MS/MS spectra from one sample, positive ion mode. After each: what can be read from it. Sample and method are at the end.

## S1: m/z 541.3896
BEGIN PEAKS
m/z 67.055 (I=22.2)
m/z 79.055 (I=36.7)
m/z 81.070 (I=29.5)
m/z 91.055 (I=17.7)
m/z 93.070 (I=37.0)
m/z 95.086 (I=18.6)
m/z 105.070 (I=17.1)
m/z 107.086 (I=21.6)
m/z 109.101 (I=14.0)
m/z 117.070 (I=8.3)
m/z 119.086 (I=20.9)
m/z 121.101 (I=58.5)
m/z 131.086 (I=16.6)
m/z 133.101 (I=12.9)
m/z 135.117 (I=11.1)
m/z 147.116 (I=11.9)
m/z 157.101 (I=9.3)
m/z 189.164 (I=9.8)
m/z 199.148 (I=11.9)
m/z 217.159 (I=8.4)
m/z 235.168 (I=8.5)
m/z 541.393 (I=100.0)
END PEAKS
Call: Candidate ion formulas, none certain: C34H53O5+ (score 0.84, explains 100%). Under C34H53O5+: fragment formulas: 235.168 C15H23O2+, 217.159 C15H21O+, 199.148 C15H19+, 189.164 C14H21+, 157.101 C12H13+, 147.116 C11H15+, 135.117 C10H15+, 133.101 C10H13+, 131.086 C10H11+, 121.101 C9H13+, 119.086 C9H11+, 117.070 C9H9+, 109.101 C8H13+, 107.086 C8H11+, 105.070 C8H9+, 95.086 C7H11+, 93.070 C7H9+, 91.055 C7H7+, 81.070 C6H9+, 79.055 C6H7+, 67.055 C5H7+. Observed at 444 s.

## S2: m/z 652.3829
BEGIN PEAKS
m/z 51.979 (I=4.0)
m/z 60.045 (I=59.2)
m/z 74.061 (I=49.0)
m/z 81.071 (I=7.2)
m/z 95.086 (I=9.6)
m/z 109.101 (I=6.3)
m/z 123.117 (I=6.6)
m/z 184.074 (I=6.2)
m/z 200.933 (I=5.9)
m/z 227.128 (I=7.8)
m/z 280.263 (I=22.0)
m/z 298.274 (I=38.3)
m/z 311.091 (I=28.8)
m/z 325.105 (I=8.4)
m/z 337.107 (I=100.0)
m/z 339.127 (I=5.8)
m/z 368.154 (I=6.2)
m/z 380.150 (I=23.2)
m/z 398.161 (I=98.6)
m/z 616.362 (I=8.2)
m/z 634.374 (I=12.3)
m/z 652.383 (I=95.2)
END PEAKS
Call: Losses from the precursor: H2O to 634.374. Candidate ion formulas, none certain: C38H54NO8+ (score 0.65, explains 91%). Under C38H54NO8+: fragments: 634.374 C38H52NO7+, 616.362 C38H50NO6+, 398.161 C22H24NO6+, 380.150 C22H22NO5+, 337.107 C20H17O5+, 311.091 C18H15O5+, 298.274 C18H36NO2+, 280.263 C18H34NO+, 227.128 C12H19O4+, 123.117 C9H15+, 109.101 C8H13+, 95.086 C7H11+, 81.071 C6H9+, 74.061 C3H8NO+, 60.045 C2H6NO+. Observed at 449 s.

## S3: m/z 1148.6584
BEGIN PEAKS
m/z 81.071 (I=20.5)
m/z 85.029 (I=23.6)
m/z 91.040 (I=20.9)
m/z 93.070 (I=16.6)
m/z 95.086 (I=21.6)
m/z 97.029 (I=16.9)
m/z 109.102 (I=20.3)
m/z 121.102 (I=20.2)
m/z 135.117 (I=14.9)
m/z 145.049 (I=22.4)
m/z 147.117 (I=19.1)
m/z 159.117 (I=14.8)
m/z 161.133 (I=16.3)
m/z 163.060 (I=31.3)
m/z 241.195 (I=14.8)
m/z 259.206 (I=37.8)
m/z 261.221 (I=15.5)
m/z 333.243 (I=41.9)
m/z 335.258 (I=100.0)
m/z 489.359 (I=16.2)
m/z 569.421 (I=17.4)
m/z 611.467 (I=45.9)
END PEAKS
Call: By mass alone: 161.133 C12H17+, 159.117 C12H15+, 147.117 C11H15+, 135.117 C10H15+, 121.102 C9H13+, 109.102 C8H13+, 97.029 C5H5O2+, 95.086 C7H11+, 93.070 C7H9+, 91.040 C3H7O3+, 85.029 C4H5O2+, 81.071 C6H9+. Observed at 455 s.

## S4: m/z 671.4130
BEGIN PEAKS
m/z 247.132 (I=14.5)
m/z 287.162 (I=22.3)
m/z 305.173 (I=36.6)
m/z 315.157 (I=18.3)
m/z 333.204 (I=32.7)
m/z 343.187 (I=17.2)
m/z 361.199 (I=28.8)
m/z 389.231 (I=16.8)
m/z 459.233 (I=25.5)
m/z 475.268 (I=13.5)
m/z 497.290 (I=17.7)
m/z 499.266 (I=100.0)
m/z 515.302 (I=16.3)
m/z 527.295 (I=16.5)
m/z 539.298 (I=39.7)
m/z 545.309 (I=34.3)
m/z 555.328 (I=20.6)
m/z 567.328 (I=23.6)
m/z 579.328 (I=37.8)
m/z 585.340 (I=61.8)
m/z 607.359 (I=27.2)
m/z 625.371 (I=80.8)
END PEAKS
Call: Tentative composition C37H60NaO9+. Observed at 472 s.
Peak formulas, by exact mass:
- 625.371 C35H54NaO8+ loss of C2H6O
- 585.340 C32H50NaO8+ loss of C5H10O
- 567.328 C32H48NaO7+
- 555.328 C31H48NaO7+
- 539.298 C30H44NaO7+
- 515.302 C30H43O7+
- 499.266 C27H40NaO7+
- 497.290 C28H42NaO6+
- 361.199 C19H30NaO5+
- 343.187 C19H28NaO4+
- 333.204 C18H30NaO4+
- 315.157 C17H24NaO4+
- 305.173 C16H26NaO4+
- 287.162 C16H24NaO3+
- 247.132 C13H20NaO3+

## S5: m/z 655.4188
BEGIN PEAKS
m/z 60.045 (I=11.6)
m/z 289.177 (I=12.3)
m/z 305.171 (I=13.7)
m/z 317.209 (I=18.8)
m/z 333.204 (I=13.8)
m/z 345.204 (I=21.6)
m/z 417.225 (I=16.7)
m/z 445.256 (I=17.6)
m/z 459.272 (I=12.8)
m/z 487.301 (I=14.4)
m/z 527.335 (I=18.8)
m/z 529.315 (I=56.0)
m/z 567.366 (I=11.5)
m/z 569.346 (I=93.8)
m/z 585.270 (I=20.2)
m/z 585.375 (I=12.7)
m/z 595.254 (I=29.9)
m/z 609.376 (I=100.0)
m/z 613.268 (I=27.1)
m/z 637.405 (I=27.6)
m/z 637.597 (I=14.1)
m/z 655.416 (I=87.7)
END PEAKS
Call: C37H60NaO8+; most likely C37H60O8 as [M+Na]+. No structure assigned. Observed at 476 s.
Peak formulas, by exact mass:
- 655.416 C37H60NaO8+ (precursor)
- 637.405 C37H58NaO7+ loss of H2O
- 609.376 C35H54NaO7+ loss of C2H6O
- 585.375 C33H54NaO7+ loss of C4H6O
- 487.301 C27H44NaO6+
- 445.256 C24H38NaO6+
- 417.225 C22H34NaO6+
- 345.204 C19H30NaO4+
- 333.204 C18H30NaO4+
- 317.209 C18H30NaO3+
- 305.171 C16H26NaO4+
- 289.177 C16H26NaO3+

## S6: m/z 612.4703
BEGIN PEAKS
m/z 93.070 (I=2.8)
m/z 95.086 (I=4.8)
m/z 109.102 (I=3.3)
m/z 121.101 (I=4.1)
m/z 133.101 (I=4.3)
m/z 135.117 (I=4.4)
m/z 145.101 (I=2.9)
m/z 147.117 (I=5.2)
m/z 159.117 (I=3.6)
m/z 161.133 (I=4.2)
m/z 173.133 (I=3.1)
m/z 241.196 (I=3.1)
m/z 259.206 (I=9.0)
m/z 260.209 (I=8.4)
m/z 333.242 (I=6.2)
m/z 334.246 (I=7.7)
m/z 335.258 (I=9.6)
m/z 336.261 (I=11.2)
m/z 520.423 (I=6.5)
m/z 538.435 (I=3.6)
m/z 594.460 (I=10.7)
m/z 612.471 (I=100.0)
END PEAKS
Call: Ion formula C39H63O5+; adduct and structure open. The selected precursor is its M+1 isotope peak. Observed at 498 s.

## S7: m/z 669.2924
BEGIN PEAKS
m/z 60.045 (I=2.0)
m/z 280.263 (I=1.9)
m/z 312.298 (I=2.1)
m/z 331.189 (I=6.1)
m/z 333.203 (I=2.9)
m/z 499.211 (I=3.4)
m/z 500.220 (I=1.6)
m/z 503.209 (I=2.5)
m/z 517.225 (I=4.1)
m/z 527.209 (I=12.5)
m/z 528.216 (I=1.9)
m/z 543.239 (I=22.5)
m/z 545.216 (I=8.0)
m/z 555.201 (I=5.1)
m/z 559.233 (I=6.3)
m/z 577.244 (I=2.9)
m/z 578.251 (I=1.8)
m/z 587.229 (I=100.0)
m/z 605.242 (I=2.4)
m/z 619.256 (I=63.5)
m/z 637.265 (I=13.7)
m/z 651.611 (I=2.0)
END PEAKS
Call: Tentative composition C37H41N4O8+. Observed at 502 s.
Peak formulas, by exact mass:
- 637.265 C36H37N4O7+ loss of CH4O
- 619.256 C36H35N4O6+ loss of CH6O2
- 587.229 C35H31N4O5+ loss of C2H10O3
- 545.216 C32H33O8+
- 527.209 C32H31O7+
- 517.225 C32H29N4O3+

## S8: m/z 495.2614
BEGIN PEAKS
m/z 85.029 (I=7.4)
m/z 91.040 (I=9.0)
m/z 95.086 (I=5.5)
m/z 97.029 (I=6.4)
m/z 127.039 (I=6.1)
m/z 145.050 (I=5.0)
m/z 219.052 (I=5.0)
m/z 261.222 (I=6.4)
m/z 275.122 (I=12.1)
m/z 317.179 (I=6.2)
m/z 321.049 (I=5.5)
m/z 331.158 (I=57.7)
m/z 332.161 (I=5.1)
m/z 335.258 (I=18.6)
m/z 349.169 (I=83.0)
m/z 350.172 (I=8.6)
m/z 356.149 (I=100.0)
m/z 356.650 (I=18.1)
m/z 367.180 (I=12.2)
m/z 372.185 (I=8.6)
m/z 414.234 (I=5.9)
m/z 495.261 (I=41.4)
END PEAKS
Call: By mass alone: 127.039 C6H7O3+, 97.029 C5H5O2+, 95.086 C7H11+, 91.040 C3H7O3+, 85.029 C4H5O2+. Observed at 508 s.

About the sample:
Sample origin: Coreopsis lanceolata
MS platform: Orbitrap Fusion
Material: flower
Setting: botanical garden, adult live plants
Project: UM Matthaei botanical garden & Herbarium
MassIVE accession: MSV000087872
